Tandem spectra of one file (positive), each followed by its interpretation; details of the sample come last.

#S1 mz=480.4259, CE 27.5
57.0708; 100 (C4H9+)
59.0500; 72 (C3H7O+)
71.0863; 70 (C5H11+)
72.0813; 5
85.1018; 60 (C6H13+)
99.1172; 11 (C7H15+)
113.1329; 6 (C8H17+)
117.0914; 32 (C6H13O2+)
155.1794; 11 (C11H23+)
175.1330; 8 (C9H19O3+)
213.2218; 17 (C14H29O+)
271.2624; 21
421.3676; 5
463.3968; 11
ID: Ion C26H58NO6+, likely [M+NH4]+ of C26H54O6; structure open. Confidence 0.88.
Possible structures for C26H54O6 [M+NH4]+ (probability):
  CCCCCCCCCCCCOCC(C)OCC(C)OCC(C)OCC(C)OCCO (in silico), p=6%
  CCCCCCCCCCCOCC(C)OCC(C)OCC(C)OCC(C)OCC(C)O (in silico), p=5%
  other, p=89%

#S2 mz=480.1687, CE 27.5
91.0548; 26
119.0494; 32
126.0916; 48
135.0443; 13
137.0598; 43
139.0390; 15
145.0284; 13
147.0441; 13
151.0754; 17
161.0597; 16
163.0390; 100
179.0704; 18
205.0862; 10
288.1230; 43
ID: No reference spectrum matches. Ranked ion formulas (unconfirmed): C23H30NO8S+, score 0.39; C26H27ClN3O4+, score 0.19. Small ions: 139.0390 C7H7O3+, 126.0916 C7H12NO+, 91.0548 C7H7+.

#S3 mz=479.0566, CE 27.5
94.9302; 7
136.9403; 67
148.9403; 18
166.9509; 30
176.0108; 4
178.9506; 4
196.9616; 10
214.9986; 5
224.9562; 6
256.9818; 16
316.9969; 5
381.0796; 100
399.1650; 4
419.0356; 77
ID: Likely inorganic or metal-containing ion. Confidence 0.80.

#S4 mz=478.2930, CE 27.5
55.0552; 4
62.0609; 1
67.0551; 5 (C5H7+)
69.0708; 5 (C5H9+)
79.0550; 1
81.0706; 4 (C6H9+)
83.0864; 2
85.0531; 1
93.0704; 1
95.0861; 3
98.0606; 9 (C5H8NO+)
109.1017; 1
306.2792; 100 (C20H36NO+ loss of C3H9O6P)
307.2838; 1
ID: [M+H]+ of C23H44NO7P; probably GP-NAE 18:2, CCCCCC=CCC=CCCCCCCCC(=O)NCCOP(=O)(O)OCC(O)CO or a near isomer. Class: Glycerophospholipids. Confidence 0.74.
Possible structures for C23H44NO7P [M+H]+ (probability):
  GP-NAE 18:2, CCCCCC=CCC=CCCCCCCCC(=O)NCCOP(=O)(O)OCC(O)CO, p=74%
  other, p=26%

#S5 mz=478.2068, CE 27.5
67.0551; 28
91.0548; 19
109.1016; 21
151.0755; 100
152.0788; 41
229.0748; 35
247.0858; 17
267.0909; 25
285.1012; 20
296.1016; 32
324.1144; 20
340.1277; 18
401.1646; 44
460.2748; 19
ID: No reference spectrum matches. No formula scored well. Small ions: 109.1016 C8H13+, 91.0548 C7H7+.

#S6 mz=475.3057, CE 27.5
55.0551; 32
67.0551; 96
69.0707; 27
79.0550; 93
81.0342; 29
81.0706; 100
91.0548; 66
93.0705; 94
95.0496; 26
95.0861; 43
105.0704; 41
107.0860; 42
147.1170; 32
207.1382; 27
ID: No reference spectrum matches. No formula scored well. Small ions: 147.1170 C11H15+, 107.0860 C8H11+, 105.0704 C8H9+, 95.0861 C7H11+, 95.0496 C6H7O+, 93.0705 C7H9+, 91.0548 C7H7+.

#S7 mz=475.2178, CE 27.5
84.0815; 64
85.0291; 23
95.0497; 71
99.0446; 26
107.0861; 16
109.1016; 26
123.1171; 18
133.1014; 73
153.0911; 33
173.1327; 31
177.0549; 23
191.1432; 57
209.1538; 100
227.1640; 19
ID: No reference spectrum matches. No formula scored well. Small ions: 173.1327 C13H17+, 133.1014 C10H13+, 123.1171 C9H15+, 109.1016 C8H13+, 107.0861 C8H11+, 99.0446 C5H7O2+, 95.0497 C6H7O+.

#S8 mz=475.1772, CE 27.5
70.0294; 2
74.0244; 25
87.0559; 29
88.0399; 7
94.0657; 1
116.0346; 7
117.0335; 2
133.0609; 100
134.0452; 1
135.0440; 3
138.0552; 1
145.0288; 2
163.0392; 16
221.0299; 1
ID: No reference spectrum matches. Ranked ion formulas (unconfirmed): C16H31N2O14+, score 0.33. Small ions: 116.0346 C4H6NO3+, 88.0399 C3H6NO2+, 87.0559 C3H7N2O+.

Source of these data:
Source given for the study: Coffea arabica
Mass spectrometer: Q Exactive
Project: Reference metabolome of Coffea arabica, several tissues, redundant spectra removed
